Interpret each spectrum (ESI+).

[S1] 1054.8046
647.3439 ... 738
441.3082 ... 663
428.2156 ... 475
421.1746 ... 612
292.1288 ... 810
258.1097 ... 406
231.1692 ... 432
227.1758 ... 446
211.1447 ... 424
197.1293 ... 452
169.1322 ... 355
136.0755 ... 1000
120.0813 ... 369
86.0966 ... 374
Low-mass fragments fit 120.0813 C8H10N+, 86.0966 C5H12N+. Possible markers: 120.0813 (phenylalanine immonium), 86.0966 (leucine or isoleucine immonium). Retention time: 5.0 min.

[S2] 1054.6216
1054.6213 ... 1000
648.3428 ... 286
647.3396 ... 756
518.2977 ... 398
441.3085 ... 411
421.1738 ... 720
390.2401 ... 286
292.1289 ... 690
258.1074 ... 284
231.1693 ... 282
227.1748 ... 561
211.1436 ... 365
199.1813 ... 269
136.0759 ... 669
Low-mass fragments fit 136.0759 C8H10NO+. Possible markers: 136.0759 (tyrosine immonium). Retention time: 5.0 min.

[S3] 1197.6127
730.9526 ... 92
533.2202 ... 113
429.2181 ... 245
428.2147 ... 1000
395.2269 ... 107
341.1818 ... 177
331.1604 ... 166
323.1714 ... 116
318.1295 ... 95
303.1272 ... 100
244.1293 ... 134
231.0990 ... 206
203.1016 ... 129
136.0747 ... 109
Unassigned. Retention time: 5.0 min.

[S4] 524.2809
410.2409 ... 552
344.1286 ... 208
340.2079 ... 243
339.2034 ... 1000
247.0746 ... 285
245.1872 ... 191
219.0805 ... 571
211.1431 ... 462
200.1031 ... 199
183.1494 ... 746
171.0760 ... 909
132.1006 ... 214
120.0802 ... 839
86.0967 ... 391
Low-mass fragments fit 171.0760 C7H11N2O3+, 120.0802 C8H10N+, 86.0967 C5H12N+. Possible markers: 120.0802 (phenylalanine immonium), 86.0967 (leucine or isoleucine immonium). Retention time: 5.1 min.

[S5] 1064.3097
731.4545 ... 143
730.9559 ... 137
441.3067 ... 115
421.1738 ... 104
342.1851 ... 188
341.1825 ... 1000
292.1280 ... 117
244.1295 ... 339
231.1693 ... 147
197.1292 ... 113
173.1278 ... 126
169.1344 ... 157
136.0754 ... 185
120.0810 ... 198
Low-mass fragments fit 120.0810 C8H10N+. Possible markers: 120.0810 (phenylalanine immonium). Retention time: 5.1 min.

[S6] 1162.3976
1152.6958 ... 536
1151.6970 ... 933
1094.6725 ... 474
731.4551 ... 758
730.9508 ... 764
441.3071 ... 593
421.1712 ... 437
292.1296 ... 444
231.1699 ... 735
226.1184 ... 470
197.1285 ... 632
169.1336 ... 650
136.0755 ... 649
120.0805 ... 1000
Low-mass fragments fit 169.1336 C9H17N2O+, 136.0755 C8H10NO+, 120.0805 C8H10N+. Possible markers: 136.0755 (tyrosine immonium), 120.0805 (phenylalanine immonium). Retention time: 5.1 min.

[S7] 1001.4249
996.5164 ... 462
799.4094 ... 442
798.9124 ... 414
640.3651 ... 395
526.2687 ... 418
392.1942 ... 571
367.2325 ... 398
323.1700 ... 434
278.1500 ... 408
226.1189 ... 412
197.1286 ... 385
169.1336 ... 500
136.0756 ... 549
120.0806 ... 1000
Low-mass fragments fit 169.1336 C9H17N2O+, 136.0756 C8H10NO+, 120.0806 C8H10N+. Possible markers: 136.0756 (tyrosine immonium), 120.0806 (phenylalanine immonium). Retention time: 5.2 min.

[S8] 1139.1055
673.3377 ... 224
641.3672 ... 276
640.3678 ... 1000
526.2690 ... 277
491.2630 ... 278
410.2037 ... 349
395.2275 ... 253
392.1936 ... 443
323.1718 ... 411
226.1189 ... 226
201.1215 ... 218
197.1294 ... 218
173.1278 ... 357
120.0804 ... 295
Low-mass fragments fit 120.0804 C8H10N+. Possible markers: 120.0804 (phenylalanine immonium). Retention time: 5.3 min.

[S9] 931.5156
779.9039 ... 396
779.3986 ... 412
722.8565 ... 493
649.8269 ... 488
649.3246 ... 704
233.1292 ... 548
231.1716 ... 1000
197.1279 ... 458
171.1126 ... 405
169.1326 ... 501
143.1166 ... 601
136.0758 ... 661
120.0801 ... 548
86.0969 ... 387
Low-mass fragments fit 136.0758 C8H10NO+, 120.0801 C8H10N+, 86.0969 C5H12N+. Possible markers: 136.0758 (tyrosine immonium), 120.0801 (phenylalanine immonium), 86.0969 (leucine or isoleucine immonium). Retention time: 5.3 min.

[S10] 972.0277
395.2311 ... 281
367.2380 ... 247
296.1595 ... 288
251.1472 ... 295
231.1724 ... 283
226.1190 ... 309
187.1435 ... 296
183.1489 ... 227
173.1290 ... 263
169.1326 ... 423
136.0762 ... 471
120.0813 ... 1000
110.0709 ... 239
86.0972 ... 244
Low-mass fragments fit 136.0762 C8H10NO+, 120.0813 C8H10N+, 110.0709 C5H8N3+, 86.0972 C5H12N+. Possible markers: 136.0762 (tyrosine immonium), 120.0813 (phenylalanine immonium), 110.0709 (histidine immonium). Retention time: 5.3 min.

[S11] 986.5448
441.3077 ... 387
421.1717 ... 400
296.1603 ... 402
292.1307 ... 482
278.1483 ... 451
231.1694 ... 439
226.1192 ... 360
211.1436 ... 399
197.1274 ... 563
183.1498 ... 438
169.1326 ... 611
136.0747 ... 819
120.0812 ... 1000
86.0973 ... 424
Low-mass fragments fit 120.0812 C8H10N+. Possible markers: 120.0812 (phenylalanine immonium). Retention time: 5.4 min.

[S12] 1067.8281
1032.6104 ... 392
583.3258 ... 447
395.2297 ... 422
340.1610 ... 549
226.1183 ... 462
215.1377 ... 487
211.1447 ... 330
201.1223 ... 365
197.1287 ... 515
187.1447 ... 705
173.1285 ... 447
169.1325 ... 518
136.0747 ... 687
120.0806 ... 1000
Low-mass fragments fit 173.1285 C8H17N2O2+, 120.0806 C8H10N+. Possible markers: 120.0806 (phenylalanine immonium). Retention time: 5.4 min.

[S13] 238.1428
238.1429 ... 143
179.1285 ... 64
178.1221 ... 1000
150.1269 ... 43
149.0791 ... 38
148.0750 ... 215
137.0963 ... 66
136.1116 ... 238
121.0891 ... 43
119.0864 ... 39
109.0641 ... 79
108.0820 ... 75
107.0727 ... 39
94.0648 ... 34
Ion C13H20NO3+, likely [M+H]+ of C13H19NO3; structure open. (p = 0.86). Retention time: 5.5 min.
Peaks:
109.0641: C7H9O+ (C6H11NO2 lost)
136.1116: C9H14N+ (C4H6O3 lost)
137.0963: C9H13O+ (C4H7NO2 lost)
148.0750: C9H10NO+ (C4H10O2 lost)
150.1269: C10H16N+ (C3H4O3 lost)
178.1221: C11H16NO+ (C2H4O2 lost)
238.1429: precursor

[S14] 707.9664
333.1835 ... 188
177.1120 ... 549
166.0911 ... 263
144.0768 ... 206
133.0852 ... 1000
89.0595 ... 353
Low-mass fragments fit 144.0768 C5H10N3O2+, 89.0595 C4H9O2+. Possible markers: 89.0595 (polyethylene glycol unit). Retention time: 7.6 min.

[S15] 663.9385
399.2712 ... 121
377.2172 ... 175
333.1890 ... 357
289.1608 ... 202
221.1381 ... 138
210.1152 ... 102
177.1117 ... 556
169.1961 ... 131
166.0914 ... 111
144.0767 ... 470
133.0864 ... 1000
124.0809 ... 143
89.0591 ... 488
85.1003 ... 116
Low-mass fragments fit 144.0767 C5H10N3O2+, 133.0864 C6H13O3+, 89.0591 C4H9O2+. Possible markers: 133.0864 (polyethylene glycol unit), 89.0591 (polyethylene glycol unit). Retention time: 7.6 min.

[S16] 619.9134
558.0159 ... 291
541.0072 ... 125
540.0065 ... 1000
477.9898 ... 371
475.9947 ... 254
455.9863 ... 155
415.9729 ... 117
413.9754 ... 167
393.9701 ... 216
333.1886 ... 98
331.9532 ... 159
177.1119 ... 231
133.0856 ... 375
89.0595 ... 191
Low-mass fragments fit 89.0595 C4H9O2+. Possible markers: 89.0595 (polyethylene glycol unit). Retention time: 7.6 min.

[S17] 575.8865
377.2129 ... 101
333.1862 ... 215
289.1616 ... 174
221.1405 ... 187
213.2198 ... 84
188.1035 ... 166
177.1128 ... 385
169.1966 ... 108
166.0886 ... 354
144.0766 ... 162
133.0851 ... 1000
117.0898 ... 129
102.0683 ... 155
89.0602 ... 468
Low-mass fragments fit 144.0766 C5H10N3O2+, 89.0602 C4H9O2+. Possible markers: 89.0602 (polyethylene glycol unit). Retention time: 7.6 min.

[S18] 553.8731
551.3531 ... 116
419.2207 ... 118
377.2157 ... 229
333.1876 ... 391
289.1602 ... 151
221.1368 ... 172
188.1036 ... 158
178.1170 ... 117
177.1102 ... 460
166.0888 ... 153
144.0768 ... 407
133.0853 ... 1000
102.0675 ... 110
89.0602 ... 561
Low-mass fragments fit 144.0768 C5H10N3O2+, 89.0602 C4H9O2+. Possible markers: 89.0602 (polyethylene glycol unit). Retention time: 7.6 min.

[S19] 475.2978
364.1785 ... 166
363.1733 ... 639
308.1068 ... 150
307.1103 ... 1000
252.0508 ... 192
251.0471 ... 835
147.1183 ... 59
Ion C28H44O4P+, likely [M+H]+ of C28H43O4P; structure open. (p = 0.90). Retention time: 8.2 min.
Structure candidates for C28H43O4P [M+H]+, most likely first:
bis(2,4-ditert-butylphenyl) hydrogen phosphate, CC(C)(C)c1ccc(OP(=O)(O)Oc2ccc(C(C)(C)C)cc2C(C)(C)C)c(C(C)(C)C)c1 0.30
bis(2,6-ditert-butylphenyl) hydrogen phosphate, CC(C)(C)c1cccc(C(C)(C)C)c1OP(=O)(O)Oc1c(C(C)(C)C)cccc1C(C)(C)C 0.07
CC(C)(C)CC(C)(C)c1ccc(OP(=O)(O)Oc2ccc(C(C)(C)CC(C)(C)C)cc2)cc1 0.04
bis(3,5-ditert-butylphenyl) hydrogen phosphate, CC(C)(C)c1cc(OP(=O)(O)Oc2cc(C(C)(C)C)cc(C(C)(C)C)c2)cc(C(C)(C)C)c1 0.03
other 0.56
Peaks:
251.0471: C12H12O4P+
307.1103: C16H20O4P+ (C12H24 lost)
363.1733: C20H28O4P+ (C8H16 lost)

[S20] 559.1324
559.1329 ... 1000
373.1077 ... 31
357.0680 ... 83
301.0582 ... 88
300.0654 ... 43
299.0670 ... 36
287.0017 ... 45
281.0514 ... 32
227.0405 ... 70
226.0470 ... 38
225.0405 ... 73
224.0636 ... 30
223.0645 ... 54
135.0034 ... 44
Reads as siloxane background ion. A better scan would help confirm this. (p = 0.93). Retention time: 8.9 min.

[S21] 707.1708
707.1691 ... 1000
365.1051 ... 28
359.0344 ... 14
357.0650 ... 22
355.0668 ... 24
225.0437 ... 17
Reads as siloxane background ion. A better scan would help confirm this. (p = 0.93). Retention time: 10.0 min.

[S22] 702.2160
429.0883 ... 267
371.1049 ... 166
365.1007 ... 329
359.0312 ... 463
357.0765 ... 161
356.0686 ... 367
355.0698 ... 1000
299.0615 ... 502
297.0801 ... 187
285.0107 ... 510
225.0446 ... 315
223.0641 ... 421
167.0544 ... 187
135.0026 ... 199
Reads as siloxane background ion. (p = 0.95). Retention time: 10.0 min.

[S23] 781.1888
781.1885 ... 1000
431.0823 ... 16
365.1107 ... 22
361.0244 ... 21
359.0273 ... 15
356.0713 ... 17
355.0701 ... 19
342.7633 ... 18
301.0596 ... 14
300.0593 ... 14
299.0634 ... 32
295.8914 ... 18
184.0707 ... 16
Reads as siloxane background ion. A better scan would help confirm this. (p = 0.93). Retention time: 10.5 min.

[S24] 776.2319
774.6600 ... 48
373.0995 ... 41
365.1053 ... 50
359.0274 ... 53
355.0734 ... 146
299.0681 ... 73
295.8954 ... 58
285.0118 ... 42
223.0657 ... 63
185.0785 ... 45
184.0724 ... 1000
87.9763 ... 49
Reads as siloxane background ion. (p = 0.95). Retention time: 10.5 min.

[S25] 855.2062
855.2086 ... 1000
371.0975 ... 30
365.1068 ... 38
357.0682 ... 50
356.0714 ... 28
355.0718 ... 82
Ion formula probably C42H40NaO18+. A better scan would help confirm this. (p = 0.75). Retention time: 10.9 min.
Peaks:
356.0714: C13H17NaO10+•
371.0975: C16H19O10+
855.2086: precursor

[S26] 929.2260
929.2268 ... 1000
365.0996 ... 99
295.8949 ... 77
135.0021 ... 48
Reads as siloxane background ion. A better scan would help confirm this. (p = 0.93). Retention time: 11.3 min.

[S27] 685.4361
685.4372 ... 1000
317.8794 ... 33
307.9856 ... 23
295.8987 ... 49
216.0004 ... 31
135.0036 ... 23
Ion formula C42H63NaO4P+; adduct and structure open. This ion alone may not settle the call. Retention time: 11.7 min.

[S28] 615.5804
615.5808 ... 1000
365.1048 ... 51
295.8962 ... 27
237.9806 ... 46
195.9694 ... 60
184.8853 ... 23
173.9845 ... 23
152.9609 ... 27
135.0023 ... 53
Ion formula C38H76N2NaO2+; adduct and structure open. This ion alone may not settle the call. Retention time: 11.9 min.

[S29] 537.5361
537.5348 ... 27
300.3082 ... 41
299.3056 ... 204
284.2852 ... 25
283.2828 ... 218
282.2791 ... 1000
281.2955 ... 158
[M+H]+ of C34H68N2O2; a weak lead is N-[2-(hexadecanoylamino)ethyl]hexadecanamide, CCCCCCCCCCCCCCCC(=O)NCCNC(=O)CCCCCCCCCCCCCCC or something close to it. (p = 0.68). Retention time: 11.9 min.
Structure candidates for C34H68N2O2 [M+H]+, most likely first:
N-[2-(hexadecanoylamino)ethyl]hexadecanamide, CCCCCCCCCCCCCCCC(=O)NCCNC(=O)CCCCCCCCCCCCCCC 0.68
other 0.32
Peaks:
281.2955: C18H37N2+
282.2791: C18H36NO+
299.3056: C18H39N2O+
537.5348: precursor

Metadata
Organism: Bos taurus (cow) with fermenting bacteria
Instrument: maXis
Sample metadata: extract: ethanol-water (19:1); brand: homemade (Horizon milk+Kroger yogurt); method: C18 reverse phase, positive ESI, maXis Impact; material: milk with yogurt culture
Dataset: Sytem wide MS class 2018 Food group 4 milk yogurt
